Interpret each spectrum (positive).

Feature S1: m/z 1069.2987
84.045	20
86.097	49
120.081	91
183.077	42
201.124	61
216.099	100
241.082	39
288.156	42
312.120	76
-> Small ions: 120.081 C8H10N+, 86.097 C5H12N+, 84.045 C4H6NO+. Possible markers: 120.081 (phenylalanine immonium), 86.097 (leucine or isoleucine immonium), 84.045 (glutamate or glutamine fragment). Eluted at 10.4 min.

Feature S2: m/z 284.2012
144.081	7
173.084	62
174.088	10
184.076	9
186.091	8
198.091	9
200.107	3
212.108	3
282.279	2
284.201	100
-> Tentatively 3-methyl-2-[(E)-non-2-enyl]-1H-quinolin-4-one, CCCCCCC=CCc1[nH]c2ccccc2c(=O)c1C (C19H25NO, [M+H]+). Class: Quinolines and derivatives. Eluted at 11.0 min.
Ranked candidates for C19H25NO [M+H]+: 3-methyl-2-[(E)-non-2-enyl]-1H-quinolin-4-one, CCCCCCC=CCc1[nH]c2ccccc2c(=O)c1C, p=62%; 2-methyl-3-[(Z)-non-2-enyl]-1H-quinolin-4-one, CCCCCCC=CCc1c(C)[nH]c2ccccc2c1=O, p=6%; other, p=32%
Peak formulas, by exact mass: 144.081 C10H10N+; 184.076 C12H10NO+; 186.091 C12H12NO+; 198.091 C13H12NO+; 200.107 C13H14NO+; 212.108 C14H14NO+; 284.201 precursor

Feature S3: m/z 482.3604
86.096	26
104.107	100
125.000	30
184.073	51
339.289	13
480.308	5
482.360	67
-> Likely the lipid LPC O-16:0 (C24H52NO6P, [M+H]+). Eluted at 12.0 min.
Peak formulas, by exact mass: 86.096 C5H12N+; 104.107 C5H14NO+; 125.000 C2H6O4P+; 184.073 C5H15NO4P+; 339.289 C21H39O3+; 482.360 precursor

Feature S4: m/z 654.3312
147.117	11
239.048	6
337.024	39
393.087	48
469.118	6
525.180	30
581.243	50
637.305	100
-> Tentatively CC(C)(C)c1ccc(OP2(=O)OCC3(CO2)COP(=O)(Oc2ccc(C(C)(C)C)cc2C(C)(C)C)OC3)c(C(C)(C)C)c1 (C33H50O8P2, [M+NH4]+). Class: Organic phosphoric acids and derivatives. Eluted at 15.7 min.
Ranked candidates for C33H50O8P2 [M+NH4]+: CC(C)(C)c1ccc(OP2(=O)OCC3(CO2)COP(=O)(Oc2ccc(C(C)(C)C)cc2C(C)(C)C)OC3)c(C(C)(C)C)c1, p=66%; other, p=34%
Peak formulas, by exact mass: 147.117 C11H15+; 393.087 C15H23O8P2+; 469.118 C21H27O8P2+; 525.180 C25H35O8P2+; 581.243 C29H43O8P2+; 637.305 C33H51O8P2+

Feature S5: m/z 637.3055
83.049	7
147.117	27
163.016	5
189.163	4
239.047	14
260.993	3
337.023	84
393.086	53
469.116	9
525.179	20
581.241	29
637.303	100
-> Tentative composition C33H51O8P2+. Eluted at 15.7 min.
Peak formulas, by exact mass: 83.049 C5H7O+; 147.117 C11H15+; 163.016 C5H8O4P+; 189.163 C14H21+; 239.047 C11H12O4P+; 337.023 C11H15O8P2+; 393.086 C15H23O8P2+; 469.116 C21H27O8P2+; 525.179 C25H35O8P2+; 581.241 C29H43O8P2+; 637.303 precursor

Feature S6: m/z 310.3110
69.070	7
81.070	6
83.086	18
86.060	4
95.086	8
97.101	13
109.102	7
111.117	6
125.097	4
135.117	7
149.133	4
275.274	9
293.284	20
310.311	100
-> Tentatively the lipid FA 20:1 amide (C20H39NO, [M+H]+). Eluted at 16.3 min.
Peak formulas, by exact mass: 69.070 C5H9+; 81.070 C6H9+; 83.086 C6H11+; 86.060 C4H8NO+; 95.086 C7H11+; 97.101 C7H13+; 109.102 C8H13+; 111.117 C8H15+; 125.097 C8H13O+; 135.117 C10H15+; 149.133 C11H17+; 275.274 C20H35+; 293.284 C20H37O+; 310.311 precursor

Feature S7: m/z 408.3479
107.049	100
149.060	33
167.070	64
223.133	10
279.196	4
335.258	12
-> Tentative composition C25H46NO3+. This ion alone may not settle the call. Eluted at 17.4 min.
Peak formulas, by exact mass: 107.049 C7H7O+; 149.060 C9H9O2+; 167.070 C9H11O3+; 223.133 C13H19O3+; 335.258 C21H35O3+

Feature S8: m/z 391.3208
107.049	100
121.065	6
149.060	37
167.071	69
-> Tentatively Octyl-3,5-di-tert-butyl-4-hydroxyhydrocinnamate, CCCCCCCCOC(=O)CCc1cc(C(C)(C)C)c(O)c(C(C)(C)C)c1 (C25H42O3, [M+H]+). Class: Fatty Acyls. Eluted at 17.4 min.
Ranked candidates for C25H42O3 [M+H]+: Octyl-3,5-di-tert-butyl-4-hydroxyhydrocinnamate, CCCCCCCCOC(=O)CCc1cc(C(C)(C)C)c(O)c(C(C)(C)C)c1, p=52%; 2-ethylhexyl 3-(3,5-ditert-butyl-4-hydroxyphenyl)propanoate, CCCCC(CC)COC(=O)CCc1cc(C(C)(C)C)c(O)c(C(C)(C)C)c1, p=6%; other, p=42%
Peak formulas, by exact mass: 107.049 C7H7O+; 121.065 C8H9O+; 149.060 C9H9O2+; 167.071 C9H11O3+

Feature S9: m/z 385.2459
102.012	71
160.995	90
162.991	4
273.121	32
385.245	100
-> Ion C19H37N4S2+, likely [M+H]+ of C19H36N4S2; structure open. Eluted at 18.1 min.
Ranked candidates for C19H36N4S2 [M+H]+: 4,6-bis(octylsulfanyl)-1,3,5-triazin-2-amine, CCCCCCCCSc1nc(N)nc(SCCCCCCCC)n1, p=23%; 6-(dioctylamino)-1H-1,3,5-triazine-2,4-dithione, CCCCCCCCN(CCCCCCCC)c1nc(=S)[nH]c(=S)[nH]1, p=9%; CCCCC(CC)CSc1nc(N)nc(SCC(CC)CCCC)n1 (in silico), p=7%; 6-[bis(2-ethylhexyl)amino]-1H-1,3,5-triazine-2,4-dithione, CCCCC(CC)CN(CC(CC)CCCC)c1nc(=S)[nH]c(=S)[nH]1, p=3%; other, p=58%
Peak formulas, by exact mass: 273.121 C11H21N4S2+; 385.245 precursor

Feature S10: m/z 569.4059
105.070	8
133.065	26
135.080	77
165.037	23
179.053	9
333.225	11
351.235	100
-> Tentative composition C33H61O3S2+. Eluted at 18.8 min.
Ranked candidates for C33H60O3S2 [M+H]+: Cc1cc(CSCCCCCCCCCCCCO)cc(CSCCCCCCCCCCCCO)c1O (in silico), p=14%; other, p=86%
Peak formulas, by exact mass: 105.070 C8H9+; 133.065 C9H9O+; 135.080 C9H11O+; 165.037 C9H9OS+; 179.053 C10H11OS+; 333.225 C21H33OS+; 351.235 C21H35O2S+

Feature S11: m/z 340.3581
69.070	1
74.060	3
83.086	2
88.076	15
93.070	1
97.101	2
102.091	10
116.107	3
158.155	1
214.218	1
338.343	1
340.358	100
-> [M+H]+ of C22H45NO; a weak lead is Docosanamide, CCCCCCCCCCCCCCCCCCCCCC(N)=O or something close to it. Eluted at 19.0 min.
Ranked candidates for C22H45NO [M+H]+: Docosanamide, CCCCCCCCCCCCCCCCCCCCCC(N)=O, p=68%; amylamine-C17:0, CCCCCCCCCCCCCCCCC(=O)NCCCCC, p=3%; other, p=29%
Peak formulas, by exact mass: 69.070 C5H9+; 74.060 C3H8NO+; 83.086 C6H11+; 88.076 C4H10NO+; 93.070 C7H9+; 97.101 C7H13+; 102.091 C5H12NO+; 116.107 C6H14NO+; 158.155 C9H20NO+; 214.218 C13H28NO+; 340.358 precursor

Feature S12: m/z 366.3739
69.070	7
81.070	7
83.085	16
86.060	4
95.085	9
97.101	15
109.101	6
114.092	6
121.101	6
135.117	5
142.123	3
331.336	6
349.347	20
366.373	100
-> Ion C24H48NO+, likely [M+H]+ of C24H47NO; structure open. Eluted at 19.0 min.
Peak formulas, by exact mass: 69.070 C5H9+; 81.070 C6H9+; 83.085 C6H11+; 86.060 C4H8NO+; 95.085 C7H11+; 97.101 C7H13+; 109.101 C8H13+; 114.092 C6H12NO+; 121.101 C9H13+; 135.117 C10H15+; 142.123 C8H16NO+; 331.336 C24H43+; 349.347 C24H45O+; 366.373 precursor

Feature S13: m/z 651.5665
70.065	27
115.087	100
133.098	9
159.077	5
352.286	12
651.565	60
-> [M+H]+ of C39H74N2O5; a weak lead is CCCCCCCCC=CCCCCCCCC(=O)OC(CCCCCCCC)CCCCCCC(=O)NC(CCCN)C(=O)O or something close to it. Class: Carboxylic acids and derivatives. Eluted at 19.3 min.
Ranked candidates for C39H74N2O5 [M+H]+: CCCCCCC=CCCCCCCCC(=O)OC(CCCCCCCCC)CCCCCCCC(=O)NC(CCCN)C(=O)O, p=7%; CCCCCCCCC=CCCCCCCCC(=O)OC(CCCCCCCC)CCCCCCC(=O)NC(CCCN)C(=O)O, p=7%; other, p=86%
Peak formulas, by exact mass: 70.065 C4H8N+; 115.087 C5H11N2O+; 133.098 C5H13N2O2+; 159.077 C6H11N2O3+; 352.286 C21H38NO3+; 651.565 precursor

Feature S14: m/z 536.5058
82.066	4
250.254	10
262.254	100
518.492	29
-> Ion C34H66NO3+, likely [M+H]+ of C34H65NO3; structure open. Class: Sphingolipids. Eluted at 20.0 min.
Peak formulas, by exact mass: 250.254 C17H32N+; 262.254 C18H32N+; 518.492 C34H64NO2+

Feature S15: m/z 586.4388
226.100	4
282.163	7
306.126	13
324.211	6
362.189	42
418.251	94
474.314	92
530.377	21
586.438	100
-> Ion C36H61NO3P+, likely [M+H]+ of C36H60NO3P; structure open. Class: Benzene and substituted derivatives. Eluted at 20.6 min.
Ranked candidates for C36H60NO3P [M+H]+: CCCCN(CCCC)P(=O)(Oc1ccc(C(C)(C)C)cc1C(C)(C)C)Oc1ccc(C(C)(C)C)cc1C(C)(C)C (in silico), p=11%; CC(C)(C)c1cc(C(C)(C)C)c(OP(N)(=O)Oc2c(C(C)(C)C)cc(C(C)(C)C)cc2C(C)(C)C)c(C(C)(C)C)c1 (in silico), p=3%; other, p=86%
Peak formulas, by exact mass: 362.189 C20H29NO3P+; 418.251 C24H37NO3P+; 474.314 C28H45NO3P+; 530.377 C32H53NO3P+; 586.438 precursor

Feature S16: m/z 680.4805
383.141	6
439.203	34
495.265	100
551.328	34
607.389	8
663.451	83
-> [M+NH4]+ of C42H63O4P, probably Tris(2,4-di-tert-butylphenyl)phosphate, CC(C)(C)c1ccc(OP(=O)(Oc2ccc(C(C)(C)C)cc2C(C)(C)C)Oc2ccc(C(C)(C)C)cc2C(C)(C)C)c(C(C)(C)C)c1. Class: Organic phosphoric acids and derivatives. Eluted at 22.3 min.
Ranked candidates for C42H63O4P [M+NH4]+: Tris(2,4-di-tert-butylphenyl)phosphate, CC(C)(C)c1ccc(OP(=O)(Oc2ccc(C(C)(C)C)cc2C(C)(C)C)Oc2ccc(C(C)(C)C)cc2C(C)(C)C)c(C(C)(C)C)c1, p=71%; tris(3,5-ditert-butylphenyl) phosphate, CC(C)(C)c1cc(OP(=O)(Oc2cc(C(C)(C)C)cc(C(C)(C)C)c2)Oc2cc(C(C)(C)C)cc(C(C)(C)C)c2)cc(C(C)(C)C)c1, p=4%; other, p=25%
Peak formulas, by exact mass: 383.141 C22H24O4P+; 439.203 C26H32O4P+; 495.265 C30H40O4P+; 551.328 C34H48O4P+; 607.389 C38H56O4P+; 663.451 C42H64O4P+

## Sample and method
Organism or sample type: Mus musculus
MS platform: impact II
Preparation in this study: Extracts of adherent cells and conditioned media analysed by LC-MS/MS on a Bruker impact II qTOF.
Treatment: exposed to B. thailandensis
Time: 24 h post exposure
Material: cells
Strain: RAW264.7
Dose: MOI 200
Title: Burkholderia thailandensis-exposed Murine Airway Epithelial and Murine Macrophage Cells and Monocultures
